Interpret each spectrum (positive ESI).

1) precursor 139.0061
98.9749 <100> H3O4S+ (C3H4 lost), 139.0054 <56> C3H7O4S+ precursor, 126.9715 <25>, 134.9975 <16>, 120.9946 <14> C3H5O3S+ (H2O lost), 127.0322 <9>, 127.9694 <9>, 81.0935 <9>, 116.9707 <8>, 116.0018 <6>, 116.9864 <6>, 131.9450 <6>, 95.0456 <6>, 102.9459 <6>
Assignment: Tentative composition C3H7O4S+. A better scan would help confirm this. (p = 0.71). RT = 14.4 min.
Chance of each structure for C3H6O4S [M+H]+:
- 4-methyl-1,3,2-dioxathiolane 2,2-dioxide, CC1COS(=O)(=O)O1 6%
- 1,3,2-dioxathiane 2,2-dioxide, O=S1(=O)OCCCO1 6%
- none of these 88%

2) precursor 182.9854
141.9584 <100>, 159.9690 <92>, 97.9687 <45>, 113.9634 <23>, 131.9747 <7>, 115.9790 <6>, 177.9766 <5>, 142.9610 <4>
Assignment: Reads as inorganic or metal-containing ion. (p = 0.80). RT = 14.1 min

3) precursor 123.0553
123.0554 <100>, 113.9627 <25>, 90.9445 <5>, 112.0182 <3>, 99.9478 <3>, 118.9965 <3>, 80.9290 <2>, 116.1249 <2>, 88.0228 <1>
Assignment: Tentative composition C6H7N2O+. A better scan would help confirm this. RT = 14.3 min

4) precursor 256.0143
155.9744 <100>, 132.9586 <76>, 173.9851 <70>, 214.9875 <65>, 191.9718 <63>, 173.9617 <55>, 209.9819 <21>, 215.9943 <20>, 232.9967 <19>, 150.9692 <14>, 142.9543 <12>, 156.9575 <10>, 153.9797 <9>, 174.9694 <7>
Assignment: Reads as inorganic or metal-containing ion. (p = 0.80). RT = 14.1 min

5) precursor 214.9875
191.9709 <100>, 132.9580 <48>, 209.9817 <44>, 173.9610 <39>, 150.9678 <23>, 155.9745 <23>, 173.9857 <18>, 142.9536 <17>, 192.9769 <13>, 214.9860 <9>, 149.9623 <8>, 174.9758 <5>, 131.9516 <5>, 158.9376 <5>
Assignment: Reads as inorganic or metal-containing ion. (p = 0.80). RT = 14.2 min

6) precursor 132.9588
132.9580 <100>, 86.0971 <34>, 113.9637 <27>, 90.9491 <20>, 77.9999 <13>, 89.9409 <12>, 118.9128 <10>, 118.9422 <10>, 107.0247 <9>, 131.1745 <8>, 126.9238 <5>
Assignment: Reads as iron adduct ion (FeC2H5O3+). A better scan would help confirm this. (p = 0.95). RT = 14.2 min

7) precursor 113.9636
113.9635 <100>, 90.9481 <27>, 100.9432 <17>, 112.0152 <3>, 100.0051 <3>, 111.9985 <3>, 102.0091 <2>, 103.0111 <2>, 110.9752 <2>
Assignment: Reads as inorganic or metal-containing ion. (p = 0.80). RT = 14.2 min

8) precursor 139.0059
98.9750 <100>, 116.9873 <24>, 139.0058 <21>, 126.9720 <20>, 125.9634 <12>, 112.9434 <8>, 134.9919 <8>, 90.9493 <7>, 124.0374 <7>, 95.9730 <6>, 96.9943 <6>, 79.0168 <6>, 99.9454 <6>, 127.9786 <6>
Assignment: Reads as calcium adduct ion (CaC5H7O2+). (p = 0.55). RT = 14.3 min

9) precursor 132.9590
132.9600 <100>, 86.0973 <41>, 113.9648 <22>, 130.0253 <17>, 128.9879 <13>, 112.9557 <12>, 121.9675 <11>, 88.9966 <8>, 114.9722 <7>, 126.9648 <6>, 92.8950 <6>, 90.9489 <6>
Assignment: Reads as iron adduct ion (FeC2H5O3+). A better scan would help confirm this. (p = 0.95). RT = 14.1 min

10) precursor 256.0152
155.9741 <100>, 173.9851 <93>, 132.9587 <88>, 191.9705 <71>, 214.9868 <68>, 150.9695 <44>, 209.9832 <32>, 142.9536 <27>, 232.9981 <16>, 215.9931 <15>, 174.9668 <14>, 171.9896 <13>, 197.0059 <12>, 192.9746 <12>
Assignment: Reads as inorganic or metal-containing ion. (p = 0.80). RT = 14.3 min

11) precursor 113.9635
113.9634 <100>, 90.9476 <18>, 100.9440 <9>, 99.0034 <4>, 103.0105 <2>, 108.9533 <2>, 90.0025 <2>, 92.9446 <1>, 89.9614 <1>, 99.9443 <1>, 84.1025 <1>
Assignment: Reads as inorganic or metal-containing ion. (p = 0.80). RT = 14.2 min

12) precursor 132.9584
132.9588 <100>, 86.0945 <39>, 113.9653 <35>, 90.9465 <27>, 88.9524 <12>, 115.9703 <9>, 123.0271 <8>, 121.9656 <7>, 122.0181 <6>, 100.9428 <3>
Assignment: Reads as iron adduct ion (FeC2H5O3+). (p = 0.97). RT = 14.2 min

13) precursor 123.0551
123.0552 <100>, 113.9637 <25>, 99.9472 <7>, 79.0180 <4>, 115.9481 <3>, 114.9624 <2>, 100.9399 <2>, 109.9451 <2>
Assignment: Tentative composition C6H7N2O+. RT = 14.3 min

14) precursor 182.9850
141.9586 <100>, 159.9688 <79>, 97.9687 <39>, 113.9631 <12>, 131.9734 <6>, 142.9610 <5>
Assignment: Reads as inorganic or metal-containing ion. (p = 0.80). RT = 14.1 min

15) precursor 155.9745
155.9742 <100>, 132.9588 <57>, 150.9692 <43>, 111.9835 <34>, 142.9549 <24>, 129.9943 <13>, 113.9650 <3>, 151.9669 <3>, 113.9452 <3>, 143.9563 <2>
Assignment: Reads as inorganic or metal-containing ion. (p = 0.80). RT = 14.4 min

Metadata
Sample origin: Mus musculus
Instrument: maXis
Health: autism spectrum disorder model
Dataset: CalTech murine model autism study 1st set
